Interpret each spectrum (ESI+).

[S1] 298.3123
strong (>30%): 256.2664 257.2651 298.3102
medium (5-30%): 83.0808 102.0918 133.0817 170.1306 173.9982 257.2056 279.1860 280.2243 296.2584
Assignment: Ion formula C19H40NO+; adduct and structure open. This scan alone may not settle the call. Some main peaks are unassigned, so the spectrum may be mixed. RT 8.0 min.

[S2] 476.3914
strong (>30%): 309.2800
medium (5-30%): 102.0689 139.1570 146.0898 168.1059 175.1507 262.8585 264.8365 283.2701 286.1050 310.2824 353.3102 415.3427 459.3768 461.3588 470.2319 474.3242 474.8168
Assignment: Best ion formula, uncertain: C26H54NO6+. This scan alone may not settle the call. Some main peaks are unassigned, so the spectrum may be mixed. RT 7.9 min.

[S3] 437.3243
strong (>30%): 437.3230 [C24H46NaO5+ (precursor)]
medium (5-30%): 98.9832
weak (<5%): 116.9943 124.0920 135.0843 154.1245 177.1672 189.1657 205.1977 205.2135 235.2340 267.1686 377.2649 [C21H38NaO4+ loss of C3H8O] 391.0736 421.3604 421.4761 435.3008 435.3457
Assignment: Best ion formula, uncertain: C24H46NaO5+. This ion alone may not settle the call. Confidence 0.69. RT 7.8 min.

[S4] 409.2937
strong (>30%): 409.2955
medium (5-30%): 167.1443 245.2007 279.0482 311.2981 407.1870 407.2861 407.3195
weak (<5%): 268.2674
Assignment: Best ion formula, uncertain: C24H41O5+. This scan alone may not settle the call. RT 8.1 min.

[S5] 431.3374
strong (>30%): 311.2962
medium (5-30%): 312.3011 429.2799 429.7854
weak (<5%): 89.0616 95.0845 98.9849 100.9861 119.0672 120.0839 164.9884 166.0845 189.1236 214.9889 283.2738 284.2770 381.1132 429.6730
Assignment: Ion formula C24H47O6+; adduct and structure open. This scan alone may not settle the call. RT 8.1 min.

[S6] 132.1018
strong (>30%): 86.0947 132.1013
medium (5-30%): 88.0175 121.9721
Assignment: Ion formula C6H14NO2+; adduct and structure open. This scan alone may not settle the call. RT 7.9 min.

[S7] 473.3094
strong (>30%): 311.2945 [C20H39O2+] 473.3111 [C25H45O8+ (precursor)]
medium (5-30%): 89.0596 [C4H9O2+] 133.0843 221.1357 267.2619 312.2972 471.3309
weak (<5%): 83.0841 131.0459 177.1139 223.1570 232.1291 311.2300 313.3046 462.3366 470.3624 470.8057
Assignment: Best ion formula, uncertain: C25H45O8+. This scan alone may not settle the call. Confidence 0.72. RT 8.1 min.

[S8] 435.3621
strong (>30%): 98.9832 [H4O4P+]
medium (5-30%): 116.9932 179.9994 207.2085 267.1674
weak (<5%): 99.1159 [C7H15+] 109.0776 118.9960 119.0842 127.1477 179.0099 181.9641 185.9943 213.0140 214.9831 283.2634 415.3392 433.3304
Assignment: Tentatively Tris(2-ethylhexyl)phosphate, CCCCC(CC)COP(=O)(OCC(CC)CCCC)OCC(CC)CCCC or a related isomer (C24H51O4P, [M+H]+). This scan alone may not settle the call. Confidence 0.70. RT 7.9 min.
Ranked candidates for C24H51O4P [M+H]+: 0.35 Tris(2-ethylhexyl)phosphate, CCCCC(CC)COP(=O)(OCC(CC)CCCC)OCC(CC)CCCC | 0.65 not listed

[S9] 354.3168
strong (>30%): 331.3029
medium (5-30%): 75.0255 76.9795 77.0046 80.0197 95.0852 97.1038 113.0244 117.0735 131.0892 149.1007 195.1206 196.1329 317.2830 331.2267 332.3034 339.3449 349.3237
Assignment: Small ions: 95.0852 C7H11+. RT 8.0 min.

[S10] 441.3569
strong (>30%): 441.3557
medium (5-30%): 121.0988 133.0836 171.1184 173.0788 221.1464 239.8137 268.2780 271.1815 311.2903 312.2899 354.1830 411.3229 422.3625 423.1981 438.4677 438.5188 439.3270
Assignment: Best ion formula, uncertain: C26H49O5+. This scan alone may not settle the call. RT 8.1 min.

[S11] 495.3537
strong (>30%): 311.2950 [C20H39O2+]
medium (5-30%): 89.0583 109.1021 133.0828 171.1393 175.0956 177.1115 178.1138 221.1370 227.1983 312.2977
weak (<5%): 87.0435 [C4H7O2+] 90.0600 124.0805 164.1023 200.1758 284.2708 313.2993
Assignment: Best ion formula, uncertain: C24H52N2O6P+. This scan alone may not settle the call. Confidence 0.59. RT 8.0 min.

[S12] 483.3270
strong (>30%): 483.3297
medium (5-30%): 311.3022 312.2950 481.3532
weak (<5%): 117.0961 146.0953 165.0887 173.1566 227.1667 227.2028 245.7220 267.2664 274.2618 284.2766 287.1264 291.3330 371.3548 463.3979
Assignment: Small ions: 146.0953 C10H12N+. RT 8.1 min.

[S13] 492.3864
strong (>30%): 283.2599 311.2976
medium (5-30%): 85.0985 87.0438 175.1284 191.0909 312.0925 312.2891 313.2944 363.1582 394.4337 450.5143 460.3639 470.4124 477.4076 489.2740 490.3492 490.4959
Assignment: Best ion formula, uncertain: C26H54NO7+. This scan alone may not settle the call. RT 8.2 min.

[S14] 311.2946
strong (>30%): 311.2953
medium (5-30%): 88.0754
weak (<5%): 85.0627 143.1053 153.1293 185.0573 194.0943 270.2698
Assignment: Best ion formula, uncertain: C20H39O2+. RT 8.1 min.

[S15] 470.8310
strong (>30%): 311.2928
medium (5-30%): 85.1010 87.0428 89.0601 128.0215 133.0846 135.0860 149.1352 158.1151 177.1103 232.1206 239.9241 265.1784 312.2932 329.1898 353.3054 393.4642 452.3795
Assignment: Small ions: 89.0601 C4H9O2+, 85.1010 C6H13+. RT 8.1 min.

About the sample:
Species: Homo sapiens
Instrument: maXis
Study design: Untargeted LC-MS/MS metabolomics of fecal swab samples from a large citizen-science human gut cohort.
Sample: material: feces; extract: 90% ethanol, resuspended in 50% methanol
Title: AmericanGut3K dataset
Repository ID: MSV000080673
